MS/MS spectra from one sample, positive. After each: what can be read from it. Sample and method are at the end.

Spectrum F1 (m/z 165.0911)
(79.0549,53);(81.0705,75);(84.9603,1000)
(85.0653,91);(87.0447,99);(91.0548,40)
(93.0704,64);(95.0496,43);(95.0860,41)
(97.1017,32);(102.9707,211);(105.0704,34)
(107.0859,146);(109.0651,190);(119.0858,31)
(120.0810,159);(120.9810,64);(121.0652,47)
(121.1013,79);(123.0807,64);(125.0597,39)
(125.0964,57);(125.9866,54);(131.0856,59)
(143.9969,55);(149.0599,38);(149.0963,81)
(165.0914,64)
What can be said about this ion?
Small ions: 149.0963 C10H13O+, 131.0856 C10H11+, 125.0964 C8H13O+, 123.0807 C8H11O+, 121.1013 C9H13+, 120.0810 C8H10N+, 109.0651 C7H9O+, 107.0859 C8H11+, 93.0704 C7H9+, 87.0447 C4H7O2+, 85.0653 C5H9O+, 81.0705 C6H9+, 79.0549 C6H7+. Retention time: 0.5 min.

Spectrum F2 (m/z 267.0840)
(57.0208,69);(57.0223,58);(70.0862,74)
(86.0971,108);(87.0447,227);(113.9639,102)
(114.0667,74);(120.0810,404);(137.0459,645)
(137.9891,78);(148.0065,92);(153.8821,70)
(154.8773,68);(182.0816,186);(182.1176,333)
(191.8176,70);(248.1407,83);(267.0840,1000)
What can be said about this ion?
Small ions: 137.0459 C5H5N4O+, 120.0810 C8H10N+, 114.0667 C4H8N3O+, 87.0447 C4H7O2+. Retention time: 0.4 min.

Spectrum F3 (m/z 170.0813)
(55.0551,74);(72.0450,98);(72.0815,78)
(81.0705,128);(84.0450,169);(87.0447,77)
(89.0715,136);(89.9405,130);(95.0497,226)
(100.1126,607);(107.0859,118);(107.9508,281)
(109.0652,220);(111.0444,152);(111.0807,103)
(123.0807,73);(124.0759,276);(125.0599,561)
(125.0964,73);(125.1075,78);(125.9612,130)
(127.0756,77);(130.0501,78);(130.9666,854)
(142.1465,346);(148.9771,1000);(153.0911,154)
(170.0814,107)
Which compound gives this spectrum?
Ion formula probably C8H12NO3+. Some main peaks are unassigned, so the spectrum may be mixed. Retention time: 0.5 min.

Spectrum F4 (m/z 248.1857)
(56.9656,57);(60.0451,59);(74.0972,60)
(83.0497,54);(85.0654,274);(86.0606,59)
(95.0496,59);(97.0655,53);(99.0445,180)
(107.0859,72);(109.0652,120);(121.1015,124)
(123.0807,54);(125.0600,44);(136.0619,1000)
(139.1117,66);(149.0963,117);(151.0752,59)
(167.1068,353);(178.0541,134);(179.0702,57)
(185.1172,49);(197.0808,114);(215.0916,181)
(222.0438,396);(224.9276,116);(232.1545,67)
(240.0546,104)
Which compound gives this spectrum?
Ion formula probably C12H26NO4+. This scan alone may not settle the call. Retention time: 0.5 min.

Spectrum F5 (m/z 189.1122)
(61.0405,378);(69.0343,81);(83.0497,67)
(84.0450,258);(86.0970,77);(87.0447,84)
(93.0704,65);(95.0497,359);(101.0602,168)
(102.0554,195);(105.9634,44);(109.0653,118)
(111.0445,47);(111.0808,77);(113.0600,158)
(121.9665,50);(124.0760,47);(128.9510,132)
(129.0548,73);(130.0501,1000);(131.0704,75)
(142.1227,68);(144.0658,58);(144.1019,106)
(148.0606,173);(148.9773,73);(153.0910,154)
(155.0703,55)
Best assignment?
Likely formula C9H16O4 ([M+H]+, ion C9H17O4+). Some main peaks are unassigned, so the spectrum may be mixed. Retention time: 0.5 min.

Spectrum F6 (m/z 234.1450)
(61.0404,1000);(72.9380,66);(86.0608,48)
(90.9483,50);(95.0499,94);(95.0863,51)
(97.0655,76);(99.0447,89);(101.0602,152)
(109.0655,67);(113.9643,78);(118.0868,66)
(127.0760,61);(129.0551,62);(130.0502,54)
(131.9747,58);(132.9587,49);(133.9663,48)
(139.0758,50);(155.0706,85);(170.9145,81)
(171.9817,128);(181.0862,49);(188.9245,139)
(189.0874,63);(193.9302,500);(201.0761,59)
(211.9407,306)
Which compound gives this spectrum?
Small ions: 130.0502 C5H8NO3+, 129.0551 C6H9O3+, 127.0760 C7H11O2+, 118.0868 C5H12NO2+, 101.0602 C5H9O2+, 99.0447 C5H7O2+, 97.0655 C6H9O+. Retention time: 0.5 min.

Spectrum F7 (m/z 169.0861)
(71.0499,214) = C4H7O+ (C5H6O2 lost);(79.0549,219) = C6H7+ (C3H6O3 lost);(81.0705,519) = C6H9+ (C3H4O3 lost)
(85.0655,165) = C5H9O+ (C4H4O2 lost);(93.0704,194) = C7H9+ (C2H4O3 lost);(95.0497,589) = C6H7O+ (C3H6O2 lost)
(95.0860,286) = C7H11+ (C2H2O3 lost);(97.0653,210) = C6H9O+ (C3H4O2 lost);(100.1125,219)
(107.0859,332) = C8H11+ (CH2O3 lost);(109.0652,1000) = C7H9O+ (C2H4O2 lost);(109.1016,202)
(110.0685,218);(111.0444,455) = C6H7O2+ (C3H6O lost);(111.0808,172) = C7H11O+ (C2H2O2 lost)
(123.0808,447) = C8H11O+ (CH2O2 lost);(123.1171,399);(124.0761,369)
(125.0599,536) = C7H9O2+ (C2H4O lost);(125.0963,371) = C8H13O+ (CO2 lost);(125.1075,250)
(128.0193,305);(128.9714,213);(143.1068,727)
(146.0300,183);(146.9818,188);(153.0909,285)
(169.0860,267) = C9H13O3+ (precursor)
Identity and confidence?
Likely formula C9H12O3 ([M+H]+, ion C9H13O3+). Confidence 0.73. Retention time: 0.5 min.
Structure candidates for C9H12O3 [M+H]+, most likely first: methylhexahydrophthalic anhydride, CC12CCCCC1C(=O)OC2=O: 14%; 2-hydroxy-9-methyl-4-oxatricyclo[4.2.1.03,7]nonan-5-one, CC1C2CC3C(OC(=O)C13)C2O: 9%; not listed: 77%

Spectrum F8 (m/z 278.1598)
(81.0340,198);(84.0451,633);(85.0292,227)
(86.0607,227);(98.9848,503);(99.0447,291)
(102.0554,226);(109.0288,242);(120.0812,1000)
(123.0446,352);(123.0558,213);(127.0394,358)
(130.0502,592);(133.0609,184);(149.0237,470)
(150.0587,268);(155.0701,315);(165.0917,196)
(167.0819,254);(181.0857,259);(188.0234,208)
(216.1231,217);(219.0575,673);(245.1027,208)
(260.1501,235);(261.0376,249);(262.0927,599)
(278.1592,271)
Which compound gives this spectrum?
Mass differences fit H2O to 260.1501. Small ions: 167.0819 C8H11N2O2+, 130.0502 C5H8NO3+, 123.0558 C6H7N2O+, 102.0554 C4H8NO2+, 99.0447 C5H7O2+, 86.0607 C4H8NO+, 81.0340 C5H5O+. Retention time: 0.4 min.

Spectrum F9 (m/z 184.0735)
(60.0816,108) = C3H10N+ (C2H5O4P lost);(79.0549,74);(81.0705,92)
(84.9603,73);(85.0654,499) = C5H9O+ (H6NO3P lost);(86.0970,529) = C5H12N+ (H3PO4 lost)
(93.0704,54);(95.0860,70);(97.0653,64)
(97.1017,67);(99.0446,44);(107.0860,234)
(109.0652,351);(113.9641,137);(114.9568,59)
(114.9639,50);(116.9723,47);(117.9801,73)
(121.0651,47);(121.1014,114);(123.0808,68)
(125.0001,383) = C2H6O4P+ (C3H9N lost);(125.0599,51);(125.0963,136)
(131.0857,109);(149.0962,125);(167.1068,246)
(184.0735,1000) = C5H15NO4P+ (precursor)
Identity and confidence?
Ion formula probably C5H15NO4P+. Confidence 0.69. Retention time: 0.5 min.

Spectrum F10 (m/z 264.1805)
(85.0290,42) = C4H5O2+ (C8H21NO3 lost);(85.0654,47) = C5H9O+ (C7H17NO4 lost);(86.0971,251)
(87.0320,77);(88.0399,68);(95.0861,33)
(97.0654,71) = C6H9O+ (C6H17NO4 lost);(98.0969,35);(99.0445,53) = C5H7O2+ (C7H19NO3 lost)
(101.0602,135) = C5H9O2+ (C7H17NO3 lost);(123.0807,29);(128.1073,51)
(131.0579,187);(132.1022,78);(141.0910,136) = C8H13O2+ (C4H13NO3 lost)
(159.1016,33);(165.0912,105) = C10H13O2+ (C2H13NO3 lost);(182.1178,104) = C10H16NO2+ (C2H10O3 lost)
(183.1019,130) = C10H15O3+ (C2H11NO2 lost);(190.0712,62);(200.1282,914) = C10H18NO3+ (C2H8O2 lost)
(201.1123,56) = C10H17O4+ (C2H9NO lost);(201.1317,135);(218.1390,202) = C10H20NO4+ (C2H6O lost)
(228.1231,325);(229.1267,51);(246.1336,1000)
(247.1373,152)
Annotation?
Ion formula probably C12H26NO5+. This spectrum alone may not be enough to confirm it. Confidence 0.61. Retention time: 0.4 min.

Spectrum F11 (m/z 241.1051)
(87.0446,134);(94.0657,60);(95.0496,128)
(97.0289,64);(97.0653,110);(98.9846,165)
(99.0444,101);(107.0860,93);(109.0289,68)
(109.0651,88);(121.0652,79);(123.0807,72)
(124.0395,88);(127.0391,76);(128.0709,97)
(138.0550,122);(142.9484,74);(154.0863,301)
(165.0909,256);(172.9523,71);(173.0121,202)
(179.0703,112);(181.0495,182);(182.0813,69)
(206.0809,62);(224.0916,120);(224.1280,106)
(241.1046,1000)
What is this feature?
Small ions: 99.0444 C5H7O2+, 97.0653 C6H9O+, 94.0657 C6H8N+, 87.0446 C4H7O2+. Retention time: 0.5 min.

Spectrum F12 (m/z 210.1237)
(70.0659,21);(72.0815,27);(87.0446,23)
(97.0653,1000) = C6H9O+ (C4H7N3O lost);(98.0687,84);(105.0339,79) = C7H5O+ (C3H11N3O lost)
(123.0442,22);(129.0182,42);(149.0598,186) = C9H9O2+ (CH7N3 lost)
(151.0371,51);(152.0707,28);(153.0547,27)
(157.0134,27);(166.0864,55) = C9H12NO2+ (CH4N2 lost);(167.0703,166) = C7H9N3O2+•
(170.9139,50);(176.9740,19);(182.0810,19)
(187.9167,260);(188.9242,70);(192.1020,44)
(192.1383,291);(193.0724,19);(193.1417,35)
(193.9300,198);(194.1180,21);(205.9275,98)
(210.1237,152) = C10H16N3O2+ (precursor)
What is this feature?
Ion formula probably C10H16N3O2+. Confidence 0.81. Retention time: 0.4 min.

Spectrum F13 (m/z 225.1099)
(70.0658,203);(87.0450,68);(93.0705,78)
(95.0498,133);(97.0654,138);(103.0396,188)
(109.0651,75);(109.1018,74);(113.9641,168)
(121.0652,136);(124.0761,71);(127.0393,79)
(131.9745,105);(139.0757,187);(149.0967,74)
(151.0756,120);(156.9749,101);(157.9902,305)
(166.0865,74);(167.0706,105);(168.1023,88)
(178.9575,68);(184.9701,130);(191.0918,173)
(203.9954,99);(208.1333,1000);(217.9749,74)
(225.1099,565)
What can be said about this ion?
Small ions: 168.1023 C9H14NO2+, 109.1018 C8H13+, 103.0396 C4H7O3+, 97.0654 C6H9O+. Retention time: 0.5 min.

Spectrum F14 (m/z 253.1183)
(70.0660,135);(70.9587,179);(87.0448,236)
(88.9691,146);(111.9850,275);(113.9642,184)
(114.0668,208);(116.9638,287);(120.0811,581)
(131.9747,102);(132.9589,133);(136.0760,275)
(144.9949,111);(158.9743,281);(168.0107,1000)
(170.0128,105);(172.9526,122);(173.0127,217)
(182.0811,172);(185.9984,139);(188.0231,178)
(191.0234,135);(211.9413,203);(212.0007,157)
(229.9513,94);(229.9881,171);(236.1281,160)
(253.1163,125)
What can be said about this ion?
Ion formula C12H17N2O4+; adduct and structure open. This scan alone may not settle the call. Some main peaks are unassigned, so the spectrum may be mixed. Retention time: 0.5 min.

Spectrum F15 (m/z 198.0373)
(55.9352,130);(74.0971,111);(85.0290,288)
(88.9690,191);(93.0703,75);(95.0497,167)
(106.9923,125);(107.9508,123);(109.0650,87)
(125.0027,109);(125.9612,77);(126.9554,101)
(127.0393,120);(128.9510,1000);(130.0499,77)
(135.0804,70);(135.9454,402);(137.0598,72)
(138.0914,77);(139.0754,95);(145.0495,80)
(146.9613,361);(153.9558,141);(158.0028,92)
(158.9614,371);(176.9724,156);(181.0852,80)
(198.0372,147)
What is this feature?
Ion formula probably C6H9NNaO5+. This scan alone may not settle the call. Some main peaks are unassigned, so the spectrum may be mixed. Retention time: 0.5 min.

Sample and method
Sample origin: Homo sapiens
Acquired on: Q Exactive
Study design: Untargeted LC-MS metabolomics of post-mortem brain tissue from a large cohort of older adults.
Material: brain tissue
Title: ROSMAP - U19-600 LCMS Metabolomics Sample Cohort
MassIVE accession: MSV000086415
